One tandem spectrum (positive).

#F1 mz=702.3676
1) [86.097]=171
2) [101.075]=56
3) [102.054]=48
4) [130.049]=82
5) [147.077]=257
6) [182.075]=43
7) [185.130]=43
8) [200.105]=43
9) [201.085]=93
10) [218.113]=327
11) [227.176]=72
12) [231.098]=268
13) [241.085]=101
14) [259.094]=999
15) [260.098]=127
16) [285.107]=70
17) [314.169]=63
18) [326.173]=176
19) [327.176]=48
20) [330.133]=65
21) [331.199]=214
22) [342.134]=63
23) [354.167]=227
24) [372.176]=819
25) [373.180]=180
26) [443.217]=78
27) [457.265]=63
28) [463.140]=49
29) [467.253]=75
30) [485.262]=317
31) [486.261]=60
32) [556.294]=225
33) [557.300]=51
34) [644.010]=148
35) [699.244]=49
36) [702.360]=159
Ion formula probably C30H52N7O12+. Observed at 159 s.
Candidates for C30H51N7O12 [M+H]+, with the chance of each: CCC(C)C(N)C(=O)NC(C(=O)NC(C)C(=O)NC(CCC(=O)O)C(=O)NC(CCC(=O)O)C(=O)NC(CCC(N)=O)C(=O)O)C(C)CC: 0.23 | CCC(C)C(N)C(=O)NC(CCC(=O)O)C(=O)NC(CCC(=O)O)C(=O)NC(CC(C)C)C(=O)NC(CCC(N)=O)C(=O)NC(C)C(=O)O (in silico): 0.04 | other: 0.73

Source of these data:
Sample origin: Homo sapiens
Mass spectrometer: maXis
Preparation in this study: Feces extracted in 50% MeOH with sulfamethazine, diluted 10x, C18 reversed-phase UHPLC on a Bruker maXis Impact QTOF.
Method: C18 RP-UHPLC, Bruker maXis Impact
Treatment: no buffer
Extract: 50% methanol
Material: feces
Clinical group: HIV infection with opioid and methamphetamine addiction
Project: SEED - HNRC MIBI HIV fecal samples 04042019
